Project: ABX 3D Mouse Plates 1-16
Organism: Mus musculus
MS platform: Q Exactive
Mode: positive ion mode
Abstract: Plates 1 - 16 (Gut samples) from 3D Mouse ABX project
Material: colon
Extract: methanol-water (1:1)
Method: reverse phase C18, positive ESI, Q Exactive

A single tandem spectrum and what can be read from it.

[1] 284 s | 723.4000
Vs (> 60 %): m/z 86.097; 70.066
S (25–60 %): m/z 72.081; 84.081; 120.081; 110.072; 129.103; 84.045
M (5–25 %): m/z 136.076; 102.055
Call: By mass alone: 136.076 C8H10NO+, 129.103 C6H13N2O+, 120.081 C8H10N+, 110.072 C5H8N3+, 102.055 C4H8NO2+, 86.097 C5H12N+, 84.081 C5H10N+, 84.045 C4H6NO+, 72.081 C4H10N+, 70.066 C4H8N+. Possible markers: 136.076 (tyrosine immonium), 120.081 (phenylalanine immonium), 110.072 (histidine immonium).
